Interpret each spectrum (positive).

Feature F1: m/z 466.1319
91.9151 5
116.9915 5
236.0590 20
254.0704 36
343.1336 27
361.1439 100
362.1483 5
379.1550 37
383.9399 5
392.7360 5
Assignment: Candidate ion formulas, none certain: C25H24NO6S+, score 0.37. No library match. Elutes at 3.3 min.

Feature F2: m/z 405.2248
89.9716 1
149.0969 1 C10H13O+
181.8512 1
208.0972 1
241.1400 1
387.2157 10 C21H32NaO5+ (loss of H2O)
405.2257 100 C21H34NaO6+ (precursor)
Assignment: Tentative composition C21H34NaO6+. Estimated probability 0.83. Elutes at 3.3 min.
Possible structures for C21H34O6 [M+Na]+ (probability): Stemphyloxin I, CCC(CO)C1C(C)(O)C(=O)C2CC(C)(O)CC(C)C2C1(C)C(=O)C=CO 0.22; other 0.78

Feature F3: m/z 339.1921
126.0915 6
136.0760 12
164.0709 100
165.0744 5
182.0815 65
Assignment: Tentative composition C20H28NaO3+. Another ion of the same compound would help confirm this. Some main peaks are unassigned, so the spectrum may be mixed. Elutes at 3.3 min.

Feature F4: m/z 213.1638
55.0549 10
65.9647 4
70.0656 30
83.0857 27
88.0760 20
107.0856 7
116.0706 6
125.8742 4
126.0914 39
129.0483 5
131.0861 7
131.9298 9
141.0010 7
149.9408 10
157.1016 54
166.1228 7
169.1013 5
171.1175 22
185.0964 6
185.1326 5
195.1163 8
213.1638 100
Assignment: Losses from the precursor: C3H6 to 171.1175, C4H8 to 157.1016. By mass alone: 171.1175 C13H15+, 169.1013 C13H13+, 157.1016 C12H13+, 131.0861 C10H11+, 107.0856 C8H11+, 83.0857 C6H11+, 55.0549 C4H7+. Formula: undetermined. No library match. Elutes at 3.3 min.

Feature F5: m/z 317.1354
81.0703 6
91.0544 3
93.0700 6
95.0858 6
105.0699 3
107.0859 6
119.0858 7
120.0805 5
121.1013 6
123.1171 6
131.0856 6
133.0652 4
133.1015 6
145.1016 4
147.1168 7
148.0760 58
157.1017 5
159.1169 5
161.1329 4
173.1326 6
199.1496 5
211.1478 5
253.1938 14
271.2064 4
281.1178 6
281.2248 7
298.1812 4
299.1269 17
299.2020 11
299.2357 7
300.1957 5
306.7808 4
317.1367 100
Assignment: C16H22NaO5+; most likely C16H22O5 as [M+Na]+. No structure assigned. Elutes at 3.3 min.

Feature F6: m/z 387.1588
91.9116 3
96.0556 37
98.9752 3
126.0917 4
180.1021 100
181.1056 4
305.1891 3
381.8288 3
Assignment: By mass alone: 96.0556 C4H6N3+. Candidate ion formulas, none certain: C20H24ClN4O2+, score 0.33. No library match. Elutes at 3.3 min.

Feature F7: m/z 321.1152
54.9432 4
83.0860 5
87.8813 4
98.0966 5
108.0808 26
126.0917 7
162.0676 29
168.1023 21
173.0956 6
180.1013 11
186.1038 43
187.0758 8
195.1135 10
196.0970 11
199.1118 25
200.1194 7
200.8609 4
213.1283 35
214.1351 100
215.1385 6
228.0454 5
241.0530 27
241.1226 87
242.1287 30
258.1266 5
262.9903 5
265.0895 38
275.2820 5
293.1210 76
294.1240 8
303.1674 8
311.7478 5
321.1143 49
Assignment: Losses from the precursor: CO to 293.1210. By mass alone: 108.0808 C7H10N+, 83.0860 C6H11+. Candidate ion formulas, none certain: C17H21O4S+, score 0.42. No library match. Elutes at 3.3 min.

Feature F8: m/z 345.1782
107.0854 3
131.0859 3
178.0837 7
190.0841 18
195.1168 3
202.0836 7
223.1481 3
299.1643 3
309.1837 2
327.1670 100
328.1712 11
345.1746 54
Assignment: Losses from the precursor: H2O to 327.1670. Candidate ion formulas, none certain: C20H23F2N2O+, score 0.80; C17H26N2NaO4+, score 0.19. If right, neutral C20H22F2N2O, [M+H]+. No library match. Elutes at 3.4 min.

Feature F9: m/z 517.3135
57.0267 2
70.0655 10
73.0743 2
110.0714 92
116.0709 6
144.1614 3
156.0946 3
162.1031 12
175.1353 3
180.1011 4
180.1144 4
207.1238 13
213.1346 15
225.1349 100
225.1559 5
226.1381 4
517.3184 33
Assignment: Tentative composition C28H46NaO7+. This scan alone may not settle the call. Elutes at 3.3 min.

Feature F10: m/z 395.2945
69.0184 3
69.0702 7 C5H9+
81.0704 16 C6H9+
85.0653 4 C5H9O+
87.8768 3
91.9124 4
93.0700 6 C7H9+
95.0856 7 C7H11+
105.0701 6 C8H9+
107.0859 6 C8H11+
109.1016 21 C8H13+
119.0859 4 C9H11+
121.1014 5 C9H13+
131.0857 4 C10H11+
133.1016 5 C10H13+
143.0852 8 C11H11+
145.1013 15 C11H13+
157.1017 9 C12H13+
171.1172 6 C13H15+
183.1175 5 C14H15+
195.1167 6 C15H15+
199.1483 7 C15H19+
209.1323 8 C16H17+
223.1494 8 C17H19+
249.1645 7 C19H21+
251.1797 18 C19H23+
269.1902 6 C19H25O+
301.3188 4
377.2818 37
395.2953 100 C27H39O2+ (precursor)
Assignment: Composition C27H39O2+; not identified further. Likely class: Steroids and steroid derivatives. Estimated probability 0.99. Elutes at 3.4 min.

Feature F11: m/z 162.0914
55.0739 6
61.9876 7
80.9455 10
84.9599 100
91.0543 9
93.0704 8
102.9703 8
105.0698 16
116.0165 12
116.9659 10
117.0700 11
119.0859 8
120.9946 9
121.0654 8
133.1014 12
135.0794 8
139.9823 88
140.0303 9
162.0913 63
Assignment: Composition C10H12NO+; not identified further. Another ion of the same compound would help confirm this. Some main peaks are unassigned, so the spectrum may be mixed. Elutes at 3.3 min.

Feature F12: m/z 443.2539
107.0494 18 C7H7O+
116.1070 4 C6H14NO+
130.1227 50 C7H16NO+
149.0597 4 C9H9O2+
159.1458 2
206.1178 100 C12H16NO2+
207.1211 3
218.0789 4
277.1909 22 C16H25N2O2+
278.1732 23
295.2017 31 C16H27N2O3+
403.2106 43
443.2573 15 C25H35N2O5+ (precursor)
Assignment: C25H35N2O5+; most likely C25H34N2O5 as [M+H]+. No structure assigned. Estimated probability 0.80. Elutes at 3.3 min.
Possible structures for C25H34N2O5 [M+H]+ (probability): O=C(CCc1ccc(O)cc1)NCCCN(CCCCO)C(=O)CCc1ccc(O)cc1 (in silico) 0.18; other 0.82

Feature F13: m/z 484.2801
91.9119 2
107.0494 9 C7H7O+
114.0913 4 C6H12NO+
114.9474 2
149.0603 3
171.1496 4
180.1024 7 C10H14NO2+
205.1339 10 C12H17N2O+
206.1177 100 C12H16NO2+
207.1215 3
277.1904 29 C16H25N2O2+
278.1941 3
318.2172 59 C18H28N3O2+
319.1980 3
336.2288 31 C18H30N3O3+
342.3367 3
484.2838 4 C27H38N3O5+ (precursor)
Assignment: Tentatively CC(=O)NCCCCN(CCCNC(=O)CCc1ccc(O)cc1)C(=O)CCc1ccc(O)cc1 (C27H37N3O5, [M+H]+). Likely class: Phenols. Estimated probability 0.66. Elutes at 3.4 min.
Possible structures for C27H37N3O5 [M+H]+ (probability): CC(=O)NCCCCN(CCCNC(=O)CCc1ccc(O)cc1)C(=O)CCc1ccc(O)cc1 0.66; other 0.34

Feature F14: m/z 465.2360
67.0340 1
73.9583 1
102.0426 2
110.1179 1
132.0940 1 C10H12+•
209.8306 1
254.0710 3
343.1350 3
361.1452 12
379.1541 2
465.2370 100 C25H34N2NaO5+ (precursor)
Assignment: C25H34N2NaO5+; most likely C25H34N2O5 as [M+Na]+. No structure assigned. Another ion of the same compound would help confirm this. Estimated probability 0.76. Elutes at 3.3 min.

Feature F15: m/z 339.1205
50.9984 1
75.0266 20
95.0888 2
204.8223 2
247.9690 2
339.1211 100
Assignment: Composition C18H20NaO5+; not identified further. Another ion of the same compound would help confirm this. Elutes at 3.3 min.

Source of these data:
Organism: Rattus norvegicus
Instrument: Q Exactive
Preparation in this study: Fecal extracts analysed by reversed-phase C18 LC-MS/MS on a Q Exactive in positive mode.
This injection: treatment: prebiotic diet; setting: normal light-dark cycle; material: feces
Study: ONR Primary - Rat - fecal
Keywords: ONR, Stool, metabolomics, sleep, GNPS
